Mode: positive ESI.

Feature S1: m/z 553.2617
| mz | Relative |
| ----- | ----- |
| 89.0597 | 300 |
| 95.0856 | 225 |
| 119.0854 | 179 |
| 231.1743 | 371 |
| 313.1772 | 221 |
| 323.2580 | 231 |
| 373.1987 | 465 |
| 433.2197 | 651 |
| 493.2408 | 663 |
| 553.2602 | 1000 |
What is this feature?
Likely formula C26H42O11 ([M+Na]+, ion C26H42NaO11+). (p = 0.90). tR 5.7 min.
Annotated peaks: 89.0597 C4H9O2+; 95.0856 C7H11+; 119.0854 C9H11+; 231.1743 C16H23O+; 313.1772 C18H26NaO3+; 323.2580 C20H35O3+; 373.1987 C20H30NaO5+ (loss of C6H12O6); 433.2197 C22H34NaO7+ (loss of C4H8O4); 493.2408 C24H38NaO9+ (loss of C2H4O2); 553.2602 C26H42NaO11+ (precursor)

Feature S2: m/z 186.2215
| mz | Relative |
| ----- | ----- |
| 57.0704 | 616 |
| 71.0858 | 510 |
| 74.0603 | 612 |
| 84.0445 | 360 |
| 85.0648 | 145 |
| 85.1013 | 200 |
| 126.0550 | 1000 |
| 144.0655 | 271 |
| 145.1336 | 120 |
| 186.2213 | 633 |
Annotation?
The ion is C12H28N+. tR 5.7 min.

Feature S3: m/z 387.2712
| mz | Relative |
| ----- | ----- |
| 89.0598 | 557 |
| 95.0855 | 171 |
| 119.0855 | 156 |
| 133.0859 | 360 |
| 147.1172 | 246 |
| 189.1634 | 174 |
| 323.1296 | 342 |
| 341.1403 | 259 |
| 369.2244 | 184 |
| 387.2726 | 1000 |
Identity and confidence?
Likely formula C19H40O6 ([M+Na]+, ion C19H40NaO6+). Class: Organooxygen compounds. Another ion of the same compound would help confirm this. (p = 0.81). tR 5.5 min.
Annotated peaks: 89.0598 C4H9O2+; 95.0855 C7H11+; 119.0855 C9H11+; 147.1172 C11H15+; 189.1634 C14H21+ (loss of C5H19NaO6); 387.2726 C19H40NaO6+ (precursor)

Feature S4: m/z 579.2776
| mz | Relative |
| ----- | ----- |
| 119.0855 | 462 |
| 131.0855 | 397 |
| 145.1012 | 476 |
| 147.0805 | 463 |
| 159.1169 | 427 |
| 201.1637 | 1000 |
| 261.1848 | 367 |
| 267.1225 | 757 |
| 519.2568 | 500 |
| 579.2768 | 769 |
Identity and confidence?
Tentative composition C28H44NaO11+. (p = 0.59). tR 5.7 min.
Annotated peaks: 119.0855 C9H11+; 131.0855 C10H11+; 145.1012 C11H13+; 147.0805 C10H11O+; 159.1169 C12H15+; 201.1637 C15H21+; 261.1848 C17H25O2+; 267.1225 C14H19O5+; 519.2568 C26H40NaO9+ (loss of C2H4O2); 579.2768 C28H44NaO11+ (precursor)

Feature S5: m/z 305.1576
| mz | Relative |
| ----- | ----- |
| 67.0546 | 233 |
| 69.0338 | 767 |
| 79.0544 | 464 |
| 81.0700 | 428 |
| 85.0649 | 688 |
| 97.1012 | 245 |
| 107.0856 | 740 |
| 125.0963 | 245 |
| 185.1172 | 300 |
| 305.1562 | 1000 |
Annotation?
[M+Na]+ of C12H26O7, probably Hexaethylene glycol, OCCOCCOCCOCCOCCOCCO. Another ion of the same compound would help confirm this. (p = 0.84). tR 5.7 min.
Annotated peaks: 67.0546 C5H7+; 69.0338 C4H5O+; 79.0544 C6H7+; 81.0700 C6H9+; 85.0649 C5H9O+; 97.1012 C7H13+; 107.0856 C8H11+ (loss of C4H15NaO7); 125.0963 C8H13O+ (loss of C4H13NaO6); 185.1172 C10H17O3+ (loss of C2H9NaO4); 305.1562 C12H26NaO7+ (precursor)

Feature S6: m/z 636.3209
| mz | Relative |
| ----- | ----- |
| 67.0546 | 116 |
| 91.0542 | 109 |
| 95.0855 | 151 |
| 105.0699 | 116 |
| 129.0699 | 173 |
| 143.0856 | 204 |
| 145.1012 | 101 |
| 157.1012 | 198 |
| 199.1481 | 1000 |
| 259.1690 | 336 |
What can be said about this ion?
Tentative formulas, best first: C29H50NO14+ (96% of fragment height). Small ions: 157.1012 C12H13+, 145.1012 C11H13+, 143.0856 C11H11+, 129.0699 C10H9+, 105.0699 C8H9+, 95.0855 C7H11+, 91.0542 C7H7+, 67.0546 C5H7+. tR 5.5 min.

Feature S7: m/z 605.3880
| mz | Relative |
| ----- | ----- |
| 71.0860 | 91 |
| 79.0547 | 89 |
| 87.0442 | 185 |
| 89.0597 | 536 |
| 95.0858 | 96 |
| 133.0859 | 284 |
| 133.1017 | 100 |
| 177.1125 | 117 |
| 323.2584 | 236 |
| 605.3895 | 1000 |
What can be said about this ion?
Tentative formulas, best first: C31H57O11+ (92% of fragment height). Small ions: 95.0858 C7H11+, 89.0597 C4H9O2+, 87.0442 C4H7O2+, 79.0547 C6H7+, 71.0860 C5H11+. Possible markers: 89.0597 (polyethylene glycol unit). tR 5.7 min.

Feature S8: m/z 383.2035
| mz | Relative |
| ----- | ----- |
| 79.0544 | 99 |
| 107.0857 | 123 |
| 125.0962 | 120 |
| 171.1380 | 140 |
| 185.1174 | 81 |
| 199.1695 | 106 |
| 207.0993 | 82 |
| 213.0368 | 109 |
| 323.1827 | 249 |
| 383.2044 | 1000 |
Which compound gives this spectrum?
Likely formula C18H32O7 ([M+Na]+, ion C18H32NaO7+). (p = 0.75). tR 5.5 min.
Annotated peaks: 79.0544 C6H7+; 107.0857 C8H11+; 125.0962 C8H13O+; 171.1380 C10H19O2+; 185.1174 C10H17O3+ (loss of C8H15NaO4); 199.1695 C12H23O2+ (loss of C6H9NaO5); 207.0993 C10H16NaO3+ (loss of C8H16O4); 213.0368 C7H10NaO6+ (loss of C11H22O); 323.1827 C16H28NaO5+ (loss of C2H4O2); 383.2044 C18H32NaO7+ (precursor)

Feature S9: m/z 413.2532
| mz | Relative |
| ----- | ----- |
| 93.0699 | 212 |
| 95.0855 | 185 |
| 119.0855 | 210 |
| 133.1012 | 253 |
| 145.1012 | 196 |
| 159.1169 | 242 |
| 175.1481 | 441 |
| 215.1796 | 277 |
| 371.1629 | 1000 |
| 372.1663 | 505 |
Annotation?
Likely formula C22H36O7 ([M+H]+, ion C22H37O7+). This scan alone may not settle the call. (p = 0.80). tR 5.7 min.
Annotated peaks: 93.0699 C7H9+; 95.0855 C7H11+; 119.0855 C9H11+; 145.1012 C11H13+; 159.1169 C12H15+; 175.1481 C13H19+; 215.1796 C16H23+ (loss of C6H14O7)

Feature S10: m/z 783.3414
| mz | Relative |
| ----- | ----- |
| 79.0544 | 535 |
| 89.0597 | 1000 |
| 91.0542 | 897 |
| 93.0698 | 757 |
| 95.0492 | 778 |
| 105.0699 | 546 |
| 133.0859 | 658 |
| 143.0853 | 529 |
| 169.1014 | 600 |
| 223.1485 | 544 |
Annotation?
Small ions: 169.1014 C13H13+, 143.0853 C11H11+, 105.0699 C8H9+, 95.0492 C6H7O+, 93.0698 C7H9+, 91.0542 C7H7+, 89.0597 C4H9O2+, 79.0544 C6H7+. Possible markers: 91.0542 (benzyl or tropylium), 89.0597 (polyethylene glycol unit). tR 5.5 min.

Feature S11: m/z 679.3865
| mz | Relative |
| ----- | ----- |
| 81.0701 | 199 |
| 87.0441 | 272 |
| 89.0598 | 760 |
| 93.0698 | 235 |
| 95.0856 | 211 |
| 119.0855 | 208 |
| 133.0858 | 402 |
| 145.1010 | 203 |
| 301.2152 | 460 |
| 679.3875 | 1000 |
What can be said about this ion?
Tentative formulas, best first: C40H55O9+ (95% of fragment height). Small ions: 145.1010 C11H13+, 119.0855 C9H11+, 95.0856 C7H11+, 93.0698 C7H9+, 89.0598 C4H9O2+, 87.0441 C4H7O2+, 81.0701 C6H9+. Possible markers: 89.0598 (polyethylene glycol unit). tR 5.7 min.

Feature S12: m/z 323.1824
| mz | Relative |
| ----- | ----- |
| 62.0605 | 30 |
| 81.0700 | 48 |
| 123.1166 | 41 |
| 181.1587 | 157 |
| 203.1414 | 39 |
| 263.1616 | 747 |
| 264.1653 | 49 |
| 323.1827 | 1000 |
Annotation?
Likely formula C16H28O5 ([M+Na]+, ion C16H28NaO5+). (p = 0.76). tR 5.5 min.
Annotated peaks: 81.0700 C6H9+; 123.1166 C9H15+; 181.1587 C12H21O+ (loss of C4H7NaO4); 203.1414 C12H20NaO+ (loss of C4H8O4); 263.1616 C14H24NaO3+ (loss of C2H4O2); 323.1827 C16H28NaO5+ (precursor)

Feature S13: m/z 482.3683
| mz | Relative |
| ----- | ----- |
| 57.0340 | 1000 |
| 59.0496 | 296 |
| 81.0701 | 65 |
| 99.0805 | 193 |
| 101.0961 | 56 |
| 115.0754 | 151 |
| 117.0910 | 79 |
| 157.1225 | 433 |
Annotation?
Likely formula C24H48O8 ([M+NH4]+, ion C24H52NO8+). (p = 0.88). tR 5.5 min.
Annotated peaks: 57.0340 C3H5O+; 59.0496 C3H7O+; 81.0701 C6H9+; 99.0805 C6H11O+; 101.0961 C6H13O+; 115.0754 C6H11O2+; 117.0910 C6H13O2+; 157.1225 C9H17O2+
Chance of each structure for C24H48O8 [M+NH4]+: C=CCOCC(C)OCC(C)OCC(C)OCC(C)OCC(C)OCC(C)OCC(C)O (in silico) 0.10; 1,5,9,13,17,21,25,29-octaoxacyclodotriacontane, C1COCCCOCCCOCCCOCCCOCCCOCCCOCCCOC1 0.08; not listed 0.82

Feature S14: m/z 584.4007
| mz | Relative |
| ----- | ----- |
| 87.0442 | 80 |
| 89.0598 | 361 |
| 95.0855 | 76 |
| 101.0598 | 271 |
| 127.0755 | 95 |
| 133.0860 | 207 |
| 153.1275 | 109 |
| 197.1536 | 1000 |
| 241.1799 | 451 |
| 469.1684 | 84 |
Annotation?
Likely formula C28H54O11 ([M+NH4]+, ion C28H58NO11+). (p = 0.71). tR 5.6 min.
Annotated peaks: 87.0442 C4H7O2+; 89.0598 C4H9O2+; 95.0855 C7H11+; 101.0598 C5H9O2+; 127.0755 C7H11O2+; 153.1275 C10H17O+; 197.1536 C12H21O2+; 241.1799 C14H25O3+
Chance of each structure for C28H54O11 [M+NH4]+: C=CCCCCCCCC(=O)OCCOCCOCCOCCOCCOCCOCCOCCOCCO (in silico) 0.15; not listed 0.85

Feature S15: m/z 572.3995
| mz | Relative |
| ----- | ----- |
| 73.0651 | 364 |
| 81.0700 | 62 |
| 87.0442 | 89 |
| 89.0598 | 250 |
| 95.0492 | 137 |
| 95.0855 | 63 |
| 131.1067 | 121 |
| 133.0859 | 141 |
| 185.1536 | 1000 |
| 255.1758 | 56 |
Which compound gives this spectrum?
Tentatively CCCCCCCCC(=O)OCCOCCOCCOCCOCCOCCOCCOCCOCCO (C27H54O11, [M+NH4]+). (p = 0.62). tR 5.6 min.
Annotated peaks: 73.0651 C4H9O+; 81.0700 C6H9+; 87.0442 C4H7O2+; 89.0598 C4H9O2+; 95.0492 C6H7O+; 95.0855 C7H11+; 131.1067 C7H15O2+; 185.1536 C11H21O2+
Chance of each structure for C27H54O11 [M+NH4]+: CCCCCCCCC(=O)OCCOCCOCCOCCOCCOCCOCCOCCOCCO 0.62; not listed 0.38

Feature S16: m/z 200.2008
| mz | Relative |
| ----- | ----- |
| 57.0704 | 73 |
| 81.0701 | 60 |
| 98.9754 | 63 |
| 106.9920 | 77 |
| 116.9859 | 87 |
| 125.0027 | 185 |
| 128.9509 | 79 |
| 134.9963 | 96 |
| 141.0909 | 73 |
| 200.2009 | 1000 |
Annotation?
Likely formula C12H25NO ([M+H]+, ion C12H26NO+). tR 5.6 min.

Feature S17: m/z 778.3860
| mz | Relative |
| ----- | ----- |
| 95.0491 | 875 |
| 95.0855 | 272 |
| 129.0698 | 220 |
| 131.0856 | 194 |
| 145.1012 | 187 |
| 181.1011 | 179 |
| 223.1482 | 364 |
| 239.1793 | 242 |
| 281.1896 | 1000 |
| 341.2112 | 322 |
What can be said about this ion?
Tentative composition C36H60NO17+. (p = 0.56). tR 5.7 min.
Annotated peaks: 95.0491 C6H7O+; 95.0855 C7H11+; 129.0698 C10H9+; 131.0856 C10H11+; 145.1012 C11H13+; 181.1011 C14H13+; 223.1482 C17H19+; 239.1793 C18H23+; 281.1896 C20H25O+; 341.2112 C22H29O3+

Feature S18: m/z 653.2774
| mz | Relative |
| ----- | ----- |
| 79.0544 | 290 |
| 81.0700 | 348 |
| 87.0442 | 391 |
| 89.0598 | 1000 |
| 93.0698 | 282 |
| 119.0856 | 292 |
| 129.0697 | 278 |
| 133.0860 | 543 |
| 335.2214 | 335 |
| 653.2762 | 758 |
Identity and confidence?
Tentative formulas, best first: C25H50O17P+ (100% of fragment height); C30H46NaO14+ (100% of fragment height). Small ions: 129.0697 C10H9+, 119.0856 C9H11+, 93.0698 C7H9+, 89.0598 C4H9O2+, 87.0442 C4H7O2+, 81.0700 C6H9+, 79.0544 C6H7+. Possible markers: 89.0598 (polyethylene glycol unit). tR 5.6 min.

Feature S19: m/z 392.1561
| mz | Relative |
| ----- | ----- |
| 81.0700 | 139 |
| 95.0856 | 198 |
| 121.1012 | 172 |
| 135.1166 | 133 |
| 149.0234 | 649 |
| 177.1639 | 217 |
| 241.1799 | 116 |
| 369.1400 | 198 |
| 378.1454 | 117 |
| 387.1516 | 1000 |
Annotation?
Small ions: 135.1166 C10H15+, 121.1012 C9H13+, 95.0856 C7H11+, 81.0700 C6H9+. tR 5.5 min.

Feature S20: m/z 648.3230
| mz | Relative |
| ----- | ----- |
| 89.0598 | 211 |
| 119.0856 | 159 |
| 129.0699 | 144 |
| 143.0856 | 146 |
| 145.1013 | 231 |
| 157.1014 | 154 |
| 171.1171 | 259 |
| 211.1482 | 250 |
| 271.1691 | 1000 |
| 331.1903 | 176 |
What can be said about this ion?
Tentative composition C30H50NO14+. (p = 0.59). tR 5.6 min.
Annotated peaks: 89.0598 C4H9O2+; 119.0856 C9H11+; 129.0699 C10H9+; 143.0856 C11H11+; 145.1013 C11H13+; 157.1014 C12H13+; 171.1171 C13H15+; 211.1482 C16H19+; 271.1691 C18H23O2+; 331.1903 C20H27O4+

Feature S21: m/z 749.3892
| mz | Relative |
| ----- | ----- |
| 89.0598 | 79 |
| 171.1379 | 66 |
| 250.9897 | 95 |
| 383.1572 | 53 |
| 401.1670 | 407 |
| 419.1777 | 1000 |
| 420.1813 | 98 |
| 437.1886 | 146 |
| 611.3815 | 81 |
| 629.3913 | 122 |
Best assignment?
Tentative formulas, best first: C35H61N2O13S+ (97% of fragment height). Small ions: 171.1379 C10H19O2+, 89.0598 C4H9O2+. tR 5.6 min.

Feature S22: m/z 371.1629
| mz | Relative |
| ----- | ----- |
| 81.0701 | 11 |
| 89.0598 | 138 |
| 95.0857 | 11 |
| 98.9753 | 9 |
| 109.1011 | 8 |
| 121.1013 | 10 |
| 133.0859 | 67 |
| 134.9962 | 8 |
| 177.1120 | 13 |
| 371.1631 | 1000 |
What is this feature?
Tentative formulas, best first: C17H27N2O5S+ (92% of fragment height). Small ions: 121.1013 C9H13+, 109.1011 C8H13+, 95.0857 C7H11+, 89.0598 C4H9O2+, 81.0701 C6H9+. Possible markers: 89.0598 (polyethylene glycol unit). tR 5.6 min.

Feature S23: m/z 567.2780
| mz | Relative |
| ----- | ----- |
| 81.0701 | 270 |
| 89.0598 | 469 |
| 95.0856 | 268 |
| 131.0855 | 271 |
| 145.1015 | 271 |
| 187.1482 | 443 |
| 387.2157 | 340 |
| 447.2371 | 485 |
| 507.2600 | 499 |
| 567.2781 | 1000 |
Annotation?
Likely formula C27H44O11 ([M+Na]+, ion C27H44NaO11+). Another ion of the same compound would help confirm this. (p = 0.88). tR 5.6 min.
Annotated peaks: 81.0701 C6H9+; 89.0598 C4H9O2+; 95.0856 C7H11+; 131.0855 C10H11+; 145.1015 C11H13+; 187.1482 C14H19+; 387.2157 C21H32NaO5+ (loss of C6H12O6); 507.2600 C27H39O9+ (loss of H5NaO2); 567.2781 C27H44NaO11+ (precursor)

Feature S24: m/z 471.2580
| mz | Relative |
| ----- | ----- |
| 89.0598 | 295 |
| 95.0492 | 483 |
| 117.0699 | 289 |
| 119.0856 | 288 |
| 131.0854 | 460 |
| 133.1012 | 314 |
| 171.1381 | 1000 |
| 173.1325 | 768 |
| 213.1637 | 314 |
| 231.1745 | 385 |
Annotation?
Tentative composition C24H39O9+. (p = 0.62). tR 5.5 min.
Annotated peaks: 89.0598 C4H9O2+; 95.0492 C6H7O+; 117.0699 C9H9+; 119.0856 C9H11+; 131.0854 C10H11+; 171.1381 C10H19O2+; 173.1325 C13H17+; 213.1637 C16H21+; 231.1745 C16H23O+

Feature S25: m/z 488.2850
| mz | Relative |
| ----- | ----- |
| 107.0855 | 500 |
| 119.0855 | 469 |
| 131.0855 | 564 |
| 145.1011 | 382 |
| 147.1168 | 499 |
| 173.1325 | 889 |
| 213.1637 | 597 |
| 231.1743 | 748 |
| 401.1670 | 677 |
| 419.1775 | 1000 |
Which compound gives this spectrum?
Likely formula C24H38O9 ([M+NH4]+, ion C24H42NO9+). (p = 0.89). tR 5.5 min.
Annotated peaks: 107.0855 C8H11+; 119.0855 C9H11+; 131.0855 C10H11+; 145.1011 C11H13+; 147.1168 C11H15+; 173.1325 C13H17+; 213.1637 C16H21+; 231.1743 C16H23O+

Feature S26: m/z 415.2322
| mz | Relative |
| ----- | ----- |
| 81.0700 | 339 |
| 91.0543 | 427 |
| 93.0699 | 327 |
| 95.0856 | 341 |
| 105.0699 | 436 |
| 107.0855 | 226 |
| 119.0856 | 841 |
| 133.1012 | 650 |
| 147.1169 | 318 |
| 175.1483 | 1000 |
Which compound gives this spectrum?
Likely formula C21H34O8 ([M+H]+, ion C21H35O8+). (p = 0.87). tR 5.6 min.
Annotated peaks: 81.0700 C6H9+; 91.0543 C7H7+; 93.0699 C7H9+; 95.0856 C7H11+; 105.0699 C8H9+; 107.0855 C8H11+; 119.0856 C9H11+; 147.1169 C11H15+; 175.1483 C13H19+
Chance of each structure for C21H34O8 [M+H]+: CC(=O)OC(C)C=CC1=C(C)CC(OC2OC(CO)C(O)C(O)C2O)CC1(C)C (in silico) 0.11; not listed 0.89

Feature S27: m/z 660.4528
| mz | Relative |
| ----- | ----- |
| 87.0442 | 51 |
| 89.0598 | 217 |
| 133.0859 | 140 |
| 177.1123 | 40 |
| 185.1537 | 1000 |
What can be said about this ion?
[M+NH4]+ of C31H62O13, probably CCCCCCCCC(=O)OCCOCCOCCOCCOCCOCCOCCOCCOCCOCCOCCO. Class: Fatty Acyls. (p = 0.72). tR 5.6 min.
Annotated peaks: 87.0442 C4H7O2+; 89.0598 C4H9O2+; 177.1123 C8H17O4+; 185.1537 C11H21O2+
Chance of each structure for C31H62O13 [M+NH4]+: CCCCCCCCC(=O)OCCOCCOCCOCCOCCOCCOCCOCCOCCOCCOCCO 0.72; not listed 0.28

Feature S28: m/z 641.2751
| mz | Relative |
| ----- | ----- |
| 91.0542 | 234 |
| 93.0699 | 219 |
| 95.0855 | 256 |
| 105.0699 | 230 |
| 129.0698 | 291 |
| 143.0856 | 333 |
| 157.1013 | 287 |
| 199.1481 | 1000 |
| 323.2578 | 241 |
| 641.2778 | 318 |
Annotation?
Tentative formulas, best first: C38H41O9+ (96% of fragment height); C26H45N2O16+ (100% of fragment height). Small ions: 157.1013 C12H13+, 143.0856 C11H11+, 129.0698 C10H9+, 105.0699 C8H9+, 95.0855 C7H11+, 93.0699 C7H9+, 91.0542 C7H7+. Possible markers: 91.0542 (benzyl or tropylium). tR 5.5 min.

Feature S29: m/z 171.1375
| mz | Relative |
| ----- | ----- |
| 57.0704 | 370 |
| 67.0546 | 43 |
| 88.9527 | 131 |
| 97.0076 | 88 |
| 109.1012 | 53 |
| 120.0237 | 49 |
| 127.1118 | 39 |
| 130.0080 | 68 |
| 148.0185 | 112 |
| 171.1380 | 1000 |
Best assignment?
Tentatively 2-hydroxyethyl octanoate, CCCCCCCC(=O)OCCO or a related isomer (C10H20O3, [M+H-H2O]+). (p = 0.51). tR 5.7 min.
Annotated peaks: 57.0704 C4H9+ (loss of C6H10O2); 67.0546 C5H7+ (loss of C5H12O2); 109.1012 C8H13+ (loss of C2H6O2); 127.1118 C8H15O+ (loss of C2H4O); 171.1380 C10H19O2+ (precursor)
Chance of each structure for C10H20O3 [M+H-H2O]+: 2-hydroxyethyl octanoate, CCCCCCCC(=O)OCCO 0.28; not listed 0.72

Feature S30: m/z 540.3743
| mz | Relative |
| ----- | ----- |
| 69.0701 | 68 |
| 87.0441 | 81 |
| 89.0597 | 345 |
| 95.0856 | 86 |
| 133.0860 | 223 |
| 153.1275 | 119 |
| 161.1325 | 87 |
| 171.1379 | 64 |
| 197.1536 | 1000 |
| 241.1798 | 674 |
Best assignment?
Likely formula C26H50O10 ([M+NH4]+, ion C26H54NO10+). (p = 0.80). tR 5.6 min.
Annotated peaks: 69.0701 C5H9+; 87.0441 C4H7O2+; 89.0597 C4H9O2+; 95.0856 C7H11+; 153.1275 C10H17O+; 161.1325 C12H17+; 171.1379 C10H19O2+; 197.1536 C12H21O2+; 241.1798 C14H25O3+

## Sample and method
Sample origin: Homo sapiens
Mass spectrometer: Q Exactive
Study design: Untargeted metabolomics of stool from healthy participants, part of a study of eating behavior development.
Clinical group: healthy
Method: C18 RP-UHPLC, Q Exactive, positive mode
Material: stool
Extract: ethanol-water (9:1)
Dataset: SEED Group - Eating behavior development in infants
